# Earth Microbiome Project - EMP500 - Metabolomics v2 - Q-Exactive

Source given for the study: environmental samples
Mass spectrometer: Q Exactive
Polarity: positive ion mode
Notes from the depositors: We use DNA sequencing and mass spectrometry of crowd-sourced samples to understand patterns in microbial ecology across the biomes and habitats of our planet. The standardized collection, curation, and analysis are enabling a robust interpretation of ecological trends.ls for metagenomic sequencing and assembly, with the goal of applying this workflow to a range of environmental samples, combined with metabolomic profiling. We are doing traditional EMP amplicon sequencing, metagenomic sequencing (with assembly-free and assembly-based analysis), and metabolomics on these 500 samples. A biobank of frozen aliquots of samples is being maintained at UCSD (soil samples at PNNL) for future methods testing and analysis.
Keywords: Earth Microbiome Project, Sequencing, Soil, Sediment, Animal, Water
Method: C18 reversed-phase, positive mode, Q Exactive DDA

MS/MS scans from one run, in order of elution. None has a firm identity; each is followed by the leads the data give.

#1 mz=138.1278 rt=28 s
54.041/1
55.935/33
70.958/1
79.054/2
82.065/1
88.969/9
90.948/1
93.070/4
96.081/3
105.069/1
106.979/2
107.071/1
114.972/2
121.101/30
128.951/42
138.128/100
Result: Ion formula C9H16N+; adduct and structure open.

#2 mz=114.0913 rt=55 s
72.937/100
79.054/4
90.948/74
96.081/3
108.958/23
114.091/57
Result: Best ion formula, uncertain: C6H12NO+. Some main peaks are unassigned, so the spectrum may be mixed.

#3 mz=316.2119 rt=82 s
65.097/6
136.973/7
154.171/7
159.065/20 = C7H11O4+ (loss of C9H19NO)
176.092/33 = C7H14NO4+ (loss of C9H16O)
210.827/6
216.123/90 = C10H18NO4+ (loss of C6H12O)
316.212/100 = precursor
Result: [M+H]+ of C16H29NO5; best candidate, uncertain: COC(=O)CCC(=O)OCCN1C(C)(C)CC(O)CC1(C)C.
Candidates for C16H29NO5 [M+H]+, with the chance of each: COC(=O)CCC(=O)OCCN1C(C)(C)CC(O)CC1(C)C (0.62); C=C(CC(=O)OC)OOCCN1C(C)(C)CC(O)CC1(C)C (0.06); COC(=O)CCC(=O)OCCN1C(C)(C)CCC(O)C1(C)C (0.03); not listed (0.29)

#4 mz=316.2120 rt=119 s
62.060/4 = C2H8NO+
70.992/4
81.070/6 = C6H9+
84.081/5 = C5H10N+
102.091/100 = C5H12NO+
123.117/20 = C9H15+ (loss of C7H15NO5)
128.107/6 = C7H14NO+ (loss of C9H16O4)
149.151/3
177.075/3
195.151/4
281.702/4
287.872/4
316.212/43 = precursor
Result: Ion C16H30NO5+, likely [M+H]+ of C16H29NO5; structure open. Likely class: Fatty Acyls.
Candidates for C16H29NO5 [M+H]+, with the chance of each: COC(=O)CCC(=O)OCCN1C(C)(C)CC(O)CC1(C)C (0.11); CC1(C)CC(OC(=O)CCCC(=O)O)CC(C)(C)N1CCO (in silico) (0.03); COC(=O)CCC(=O)OC1CC(C)(C)N(CCO)C(C)(C)C1 (in silico) (0.03); not listed (0.83)

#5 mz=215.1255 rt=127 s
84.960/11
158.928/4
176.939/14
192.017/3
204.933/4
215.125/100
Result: Likely inorganic or metal-containing ion. This scan alone may not settle the call.

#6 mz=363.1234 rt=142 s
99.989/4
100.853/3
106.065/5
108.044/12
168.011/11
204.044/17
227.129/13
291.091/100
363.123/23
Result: Unknown.

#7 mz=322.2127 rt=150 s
55.060/4
65.016/5
98.060/58 = C5H8NO+
152.107/44 = C9H14NO+ (loss of C8H14N2O2)
176.915/5
237.160/77 = C13H21N2O2+ (loss of C4H7NO)
269.938/5
322.212/100 = precursor
Result: Ion C17H28N3O3+, likely [M+H]+ of C17H27N3O3; structure open.

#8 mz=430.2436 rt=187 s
67.986/4
81.070/9 = C6H9+
84.081/9 = C5H10N+ tetrahydropyridinium (piperidine type)
85.942/3
99.043/6 = C5H7O2+
102.091/10 = C5H12NO+
115.039/12 = C5H7O3+ (piece *C(=O)CCC(=O)OC)
123.117/35 = C9H15+
147.118/4
148.174/3
159.065/37 = C7H11O4+ (piece *CCOC(=O)CCC(=O)OC)
176.092/4
199.791/3
216.123/100 = C10H18NO4+
239.178/4
242.239/3
370.455/3
430.242/25 = precursor
Result: Likely COC(=O)CCC(=O)OCCN1C(C)(C)CC(OC(=O)CCC(=O)OC)CC1(C)C (C21H35NO8, [M+H]+). Likely class: Carboxylic acids and derivatives.
Candidates for C21H35NO8 [M+H]+, with the chance of each: COC(=O)CCC(=O)OCCN1C(C)(C)CC(OC(=O)CCC(=O)OC)CC1(C)C (0.77); not listed (0.23)

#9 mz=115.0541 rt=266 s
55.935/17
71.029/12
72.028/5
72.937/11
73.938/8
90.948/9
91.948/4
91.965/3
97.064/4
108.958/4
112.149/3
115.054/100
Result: Likely inorganic or metal-containing ion. This scan alone may not settle the call.

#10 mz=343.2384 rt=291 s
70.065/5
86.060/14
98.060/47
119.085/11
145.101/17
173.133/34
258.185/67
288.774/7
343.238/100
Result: Tentative formulas, best first: C21H31N2O2+, score 0.82. The first would be C21H30N2O2 as [M+H]+. Assuming C21H31N2O2+: main product ions: 258.185 C17H24NO+, 173.133 C13H17+, 145.101 C11H13+, 119.085 C9H11+, 98.060 C5H8NO+, 86.060 C4H8NO+, 70.065 C4H8N+.

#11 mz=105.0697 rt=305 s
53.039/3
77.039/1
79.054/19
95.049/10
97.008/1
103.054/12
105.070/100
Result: Ion formula C8H9+; adduct and structure open.

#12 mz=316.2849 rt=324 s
50.001/5
70.065/7 = C4H8N+
87.044/100 = C4H7O2+
88.076/14 = C4H10NO+
140.965/5
186.094/5
230.248/7 = C14H32NO+ (loss of C4H6O2)
256.264/67 = C16H34NO+ (loss of C2H4O2)
316.284/98 = precursor
Result: Tentatively 2-[dodecyl(2-hydroxyethyl)amino]ethyl acetate, CCCCCCCCCCCCN(CCO)CCOC(C)=O or a related isomer (C18H37NO3, [M+H]+).
Candidates for C18H37NO3 [M+H]+, with the chance of each: 2-[dodecyl(2-hydroxyethyl)amino]ethyl acetate, CCCCCCCCCCCCN(CCO)CCOC(C)=O (0.35); not listed (0.65)

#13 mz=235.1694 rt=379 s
57.070/21 = C4H9+ (loss of C11H14O2)
65.030/2
179.107/27 = C11H15O2+ (loss of C4H8)
193.929/2
196.161/2
235.169/100 = precursor
Result: Ion C15H23O2+, likely [M+H]+ of C15H22O2; structure open.
Candidates for C15H22O2 [M+H]+, with the chance of each: 3,5-Ditert-butyl-4-hydroxybenzaldehyde, CC(C)(C)c1cc(C=O)cc(C(C)(C)C)c1O (0.38); 3,5-Di-tert-butylsalicylaldehyde, CC(C)(C)c1cc(C=O)c(O)c(C(C)(C)C)c1 (0.08); 1-(4-butoxyphenyl)pentan-1-one, CCCCOc1ccc(C(=O)CCCC)cc1 (0.07); not listed (0.47)

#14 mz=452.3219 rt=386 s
55.055/7 = C4H7+
57.070/16 = C4H9+ (piece *CCCC)
83.086/5 = C6H11+
89.060/93 = C4H9O2+
101.096/15 = C6H13O+ (piece *CCOCCCC)
107.070/20 = C4H11O3+
111.044/14 = C6H7O2+
145.122/79 = C8H17O2+ (piece *CCOCCOCCCC)
155.070/100 = C8H11O3+
157.086/16 = C8H13O3+
163.133/100 = C8H19O3+ (piece *OCCOCCOCCCC)
173.081/18 = C8H13O4+
217.107/35 = C10H17O5+
255.159/21
261.133/8
273.170/9
317.196/48
317.233/3
Result: Likely Bis[2-(2-butoxyethoxy)ethyl] hexandioate, CCCCOCCOCCOC(=O)CCCCC(=O)OCCOCCOCCCC (C22H42O8, [M+NH4]+).
Candidates for C22H42O8 [M+NH4]+, with the chance of each: Bis[2-(2-butoxyethoxy)ethyl] hexandioate, CCCCOCCOCCOC(=O)CCCCC(=O)OCCOCCOCCCC (0.71); bis[2-(2-butoxyethoxy)ethyl] 2-propylpropanedioate, CCCCOCCOCCOC(=O)C(CCC)C(=O)OCCOCCOCCCC (0.03); not listed (0.26)

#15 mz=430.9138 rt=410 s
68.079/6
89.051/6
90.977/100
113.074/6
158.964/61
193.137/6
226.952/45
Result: Reads as salt cluster ion (C6H6O12Na7+).
